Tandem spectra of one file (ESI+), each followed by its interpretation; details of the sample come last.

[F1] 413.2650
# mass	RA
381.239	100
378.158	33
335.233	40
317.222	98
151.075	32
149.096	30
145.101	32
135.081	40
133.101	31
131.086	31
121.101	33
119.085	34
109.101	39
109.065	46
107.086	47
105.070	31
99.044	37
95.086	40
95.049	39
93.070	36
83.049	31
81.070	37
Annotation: Precursor loses CH4O to 381.239. Candidate ion formulas, none certain: C21H37N2O6+, score 0.71. Top candidate: [M+H]+ of C21H36N2O6. If C21H37N2O6+: main product ions: 381.239 C20H33N2O5+, 335.233 C19H31N2O3+, 317.222 C19H29N2O2+, 151.075 C9H11O2+, 149.096 C10H13O+, 145.101 C11H13+, 135.081 C9H11O+, 131.086 C10H11+, 119.085 C9H11+, 109.101 C8H13+, 109.065 C7H9O+, 107.086 C8H11+, 105.070 C8H9+, 99.044 C5H7O2+, 95.086 C7H11+, 95.049 C6H7O+, 93.070 C7H9+, 83.049 C5H7O+, 81.070 C6H9+. Eluted at 405 s.

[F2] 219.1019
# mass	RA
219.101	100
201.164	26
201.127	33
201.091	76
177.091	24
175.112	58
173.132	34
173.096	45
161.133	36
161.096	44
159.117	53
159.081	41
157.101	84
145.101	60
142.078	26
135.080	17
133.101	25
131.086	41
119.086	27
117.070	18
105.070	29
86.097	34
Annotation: Precursor loses H2O to 201.091, CO2 to 175.112, CH2O2 to 173.096, C2H2O3 to 145.101. Low-mass fragments fit 159.117 C12H15+, 157.101 C12H13+, 145.101 C11H13+, 135.080 C9H11O+, 131.086 C10H11+, 119.086 C9H11+, 117.070 C9H9+, 105.070 C8H9+, 86.097 C5H12N+. Eluted at 410 s.

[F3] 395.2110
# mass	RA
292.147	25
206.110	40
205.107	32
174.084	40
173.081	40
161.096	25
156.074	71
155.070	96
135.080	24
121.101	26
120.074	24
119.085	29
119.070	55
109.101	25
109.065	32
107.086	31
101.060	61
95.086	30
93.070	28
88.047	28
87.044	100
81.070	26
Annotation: Low-mass fragments fit 173.081 C8H13O4+, 155.070 C8H11O3+, 135.080 C9H11O+, 119.085 C9H11+, 119.070 C5H11O3+, 109.101 C8H13+, 109.065 C7H9O+, 107.086 C8H11+, 101.060 C5H9O2+, 95.086 C7H11+, 93.070 C7H9+, 87.044 C4H7O2+, 81.070 C6H9+. Eluted at 453 s.

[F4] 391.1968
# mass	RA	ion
373.202	14
322.262	11
294.267	10
187.097	12	C9H15O4+
171.149	11
170.142	13
169.086	16	C9H13O3+
149.023	44	C8H5O3+
145.101	8	C11H13+
123.080	8
121.101	9
119.086	10	C9H11+
109.101	10	C8H13+
109.065	10	C7H9O+
107.086	12	C8H11+
101.060	65	C5H9O2+
99.092	100
95.086	10	C7H11+
93.070	9	C7H9+
87.044	23	C4H7O2+
83.049	76	C5H7O+
81.070	8	C6H9+
Annotation: Ion formula probably C18H31O9+. Another ion of the same compound would help confirm this. Confidence 0.84. Eluted at 456 s.

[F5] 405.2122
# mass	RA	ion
387.219	10
183.102	10	C10H15O3+
159.117	9	C12H15+
149.096	10	C10H13O+
147.117	11	C11H15+
145.101	11	C11H13+
135.080	10	C9H11O+
133.101	12
123.080	11
121.101	13
119.085	16	C9H11+
109.101	13	C8H13+
109.065	11	C7H9O+
107.085	12	C8H11+
105.070	11	C8H9+
101.060	81	C5H9O2+
95.086	15	C7H11+
95.049	9	C6H7O+
93.070	11	C7H9+
87.044	12	C4H7O2+
83.049	100	C5H7O+
81.070	12	C6H9+
Annotation: Ion formula probably C19H33O9+. Another ion of the same compound would help confirm this. Confidence 0.66. Eluted at 494 s.

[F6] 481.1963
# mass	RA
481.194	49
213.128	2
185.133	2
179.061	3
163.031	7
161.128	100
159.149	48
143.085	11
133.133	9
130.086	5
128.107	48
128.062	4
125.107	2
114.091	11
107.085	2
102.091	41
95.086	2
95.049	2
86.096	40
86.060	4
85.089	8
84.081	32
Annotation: Low-mass fragments fit 161.128 C7H17N2O2+, 159.149 C8H19N2O+, 143.085 C11H11+, 133.133 C6H17N2O+, 130.086 C6H12NO2+, 128.107 C7H14NO+, 114.091 C6H12NO+, 102.091 C5H12NO+, 86.096 C5H12N+, 84.081 C5H10N+. Candidate ion formulas, none certain: C26H29N2O7+, score 0.33. Eluted at 510 s.

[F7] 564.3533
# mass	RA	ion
564.354	100	precursor
546.343	12	C31H48NO7+
474.285	10	C27H40NO6+
456.274	93
438.265	16
194.118	14	C11H16NO2+
176.107	11	C11H14NO+
149.096	9	C10H13O+
135.080	9	C9H11O+
134.096	8	C9H12N+
133.101	7
119.085	9	C9H11+
109.101	8	C8H13+
109.065	8	C7H9O+
108.081	12	C7H10N+
107.086	8	C8H11+
97.065	28	C6H9O+
95.085	8	C7H11+
95.049	8	C6H7O+
82.065	16	C5H8N+
81.070	7	C6H9+
80.050	40	C5H6N+
Annotation: The ion is C31H50NO8+. Confidence 0.93. Eluted at 524 s.

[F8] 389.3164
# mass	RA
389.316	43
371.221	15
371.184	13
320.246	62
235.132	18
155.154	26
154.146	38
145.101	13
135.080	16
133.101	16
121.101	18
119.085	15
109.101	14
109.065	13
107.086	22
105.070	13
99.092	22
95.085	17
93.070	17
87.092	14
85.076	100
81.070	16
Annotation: Candidate ion formulas, none certain: C24H41N2O2+, score 0.53. Top candidate: [M+H]+ of C24H40N2O2. If C24H41N2O2+: fragment formulas: 155.154 C9H19N2+, 145.101 C11H13+, 135.080 C9H11O+, 119.085 C9H11+, 109.101 C8H13+, 109.065 C7H9O+, 107.086 C8H11+, 105.070 C8H9+, 99.092 C5H11N2+, 95.085 C7H11+, 93.070 C7H9+, 87.092 C4H11N2+, 85.076 C4H9N2+, 81.070 C6H9+. Eluted at 530 s.

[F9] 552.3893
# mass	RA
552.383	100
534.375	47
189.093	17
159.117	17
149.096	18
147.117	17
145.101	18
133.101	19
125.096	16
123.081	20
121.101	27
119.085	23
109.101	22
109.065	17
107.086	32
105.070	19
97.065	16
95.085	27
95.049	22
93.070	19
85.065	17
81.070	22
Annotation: Low-mass fragments fit 159.117 C12H15+, 149.096 C10H13O+, 147.117 C11H15+, 145.101 C11H13+, 125.096 C8H13O+, 119.085 C9H11+, 109.101 C8H13+, 109.065 C7H9O+, 107.086 C8H11+, 105.070 C8H9+, 97.065 C6H9O+, 95.085 C7H11+, 95.049 C6H7O+, 93.070 C7H9+, 85.065 C5H9O+, 81.070 C6H9+. Eluted at 553 s.

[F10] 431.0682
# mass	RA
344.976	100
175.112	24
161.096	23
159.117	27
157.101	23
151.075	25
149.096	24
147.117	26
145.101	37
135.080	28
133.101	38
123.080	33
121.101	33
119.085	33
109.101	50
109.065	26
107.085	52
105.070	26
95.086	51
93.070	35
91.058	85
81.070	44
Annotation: Low-mass fragments fit 159.117 C12H15+, 157.101 C12H13+, 151.075 C9H11O2+, 149.096 C10H13O+, 147.117 C11H15+, 145.101 C11H13+, 135.080 C9H11O+, 119.085 C9H11+, 109.101 C8H13+, 109.065 C7H9O+, 107.085 C8H11+, 105.070 C8H9+, 95.086 C7H11+, 93.070 C7H9+, 81.070 C6H9+. Eluted at 576 s.

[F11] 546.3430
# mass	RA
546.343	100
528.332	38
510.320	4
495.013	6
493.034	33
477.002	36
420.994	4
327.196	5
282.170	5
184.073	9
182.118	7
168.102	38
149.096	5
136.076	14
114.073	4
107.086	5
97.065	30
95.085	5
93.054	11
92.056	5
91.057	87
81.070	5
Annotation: The ion is C31H48NO7+. This scan alone may not settle the call. Eluted at 598 s.

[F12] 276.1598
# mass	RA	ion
276.160	100	precursor
259.207	6
258.193	9
235.170	9
218.163	7
202.121	5
190.131	8
175.148	6	C13H19+
161.132	8	C12H17+
160.120	5
148.120	7
147.117	12	C11H15+
135.117	6	C10H15+
133.101	8
121.101	10
119.086	10	C9H11+
109.101	5	C8H13+
107.086	8	C8H11+
105.070	7	C8H9+
95.086	7	C7H11+
93.070	6	C7H9+
81.070	7	C6H9+
Annotation: Ion formula probably C16H22NO3+. Confidence 0.90. Eluted at 611 s.

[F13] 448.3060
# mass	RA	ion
416.280	100	C25H38NO4+
413.303	14
398.272	9
362.026	31
361.027	15
167.056	15
159.117	10	C12H15+
147.117	9	C11H15+
145.101	11	C11H13+
133.101	11
123.117	11	C9H15+
121.101	14
119.085	12	C9H11+
109.101	18	C8H13+
107.086	14	C8H11+
105.070	11	C8H9+
95.086	22	C7H11+
93.070	12	C7H9+
93.054	9	C3H9O3+
91.058	38
83.086	23	C6H11+
81.070	19	C6H9+
Annotation: The ion is C26H42NO5+. This scan alone may not settle the call. Confidence 0.97. Eluted at 653 s.

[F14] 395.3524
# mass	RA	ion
395.348	12	precursor
377.341	21	C25H45O2+
377.284	35
359.273	9
173.096	9
163.147	9	C12H19+
135.117	8	C10H15+
133.101	11
125.132	14	C9H17+
123.117	13	C9H15+
121.101	12
115.075	100	C6H11O2+
111.117	23	C8H15+
109.101	25	C8H13+
107.086	17	C8H11+
97.101	19	C7H13+
97.065	20	C6H9O+
95.086	33	C7H11+
93.070	9	C7H9+
85.101	11	C6H13+
83.086	37	C6H11+
81.070	31	C6H9+
Annotation: Ion formula probably C25H47O3+. Confidence 0.79. Eluted at 703 s.

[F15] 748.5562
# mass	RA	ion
608.988	17
572.525	58	C34H70NO5+
554.514	98	C34H68NO4+
549.024	12
536.504	31	C34H66NO3+
534.970	17
491.035	10
478.962	15
475.002	12
460.952	22
300.290	36	C18H38NO2+
299.062	63	C9H15O11+
282.279	55	C18H36NO+
265.253	13	C18H33O+
264.269	46	C18H34N+
239.095	14
225.043	43
223.064	30	C14H9NO2+•
167.055	52	C5H11O6+
149.045	24	C5H9O5+
95.086	10	C7H11+
91.057	100
Annotation: Ion formula probably C40H78NO11+. Another ion of the same compound would help confirm this. Confidence 0.52. Eluted at 726 s.

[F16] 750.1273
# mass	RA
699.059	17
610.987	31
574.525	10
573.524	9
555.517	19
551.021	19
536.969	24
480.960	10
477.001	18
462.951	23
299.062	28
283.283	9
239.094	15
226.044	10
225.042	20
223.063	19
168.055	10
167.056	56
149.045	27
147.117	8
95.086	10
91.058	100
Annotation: Low-mass fragments fit 147.117 C11H15+, 95.086 C7H11+. Eluted at 728 s.

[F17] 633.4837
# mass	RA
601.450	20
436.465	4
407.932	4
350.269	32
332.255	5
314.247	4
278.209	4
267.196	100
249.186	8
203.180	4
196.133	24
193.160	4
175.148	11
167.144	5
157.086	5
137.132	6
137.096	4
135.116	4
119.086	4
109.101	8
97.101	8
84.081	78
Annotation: Candidate ion formulas, none certain: C37H65N2O6+, score 0.62. If C37H65N2O6+: peaks explained: 350.269 C21H36NO3+, 267.196 C16H27O3+, 249.186 C16H25O2+, 203.180 C15H23+, 196.133 C11H18NO2+, 175.148 C13H19+, 167.144 C11H19O+, 157.086 C8H13O3+, 137.132 C10H17+, 135.116 C10H15+, 109.101 C8H13+, 97.101 C7H13+, 84.081 C5H10N+. Eluted at 760 s.

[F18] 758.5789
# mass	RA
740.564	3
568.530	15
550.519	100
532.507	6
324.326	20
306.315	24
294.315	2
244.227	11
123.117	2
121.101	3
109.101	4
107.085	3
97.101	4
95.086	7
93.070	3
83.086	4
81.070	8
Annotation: Candidate ion formulas, none certain: C42H80NO10+, score 0.77. Top candidate: [M+H]+ of C42H79NO10. If C42H80NO10+: fragment formulas: 568.530 C35H70NO4+, 550.519 C35H68NO3+, 324.326 C21H42NO+, 306.315 C21H40N+, 244.227 C14H30NO2+, 109.101 C8H13+, 97.101 C7H13+, 95.086 C7H11+, 83.086 C6H11+, 81.070 C6H9+. Eluted at 777 s.

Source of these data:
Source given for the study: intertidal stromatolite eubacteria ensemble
Instrument: Q Exactive
Sample: method: C18 reverse phase, positive ESI, Q Exactive; site: S7; setting: stromatolite barrage pool; material: pool water (dissolved organic matter)
Project: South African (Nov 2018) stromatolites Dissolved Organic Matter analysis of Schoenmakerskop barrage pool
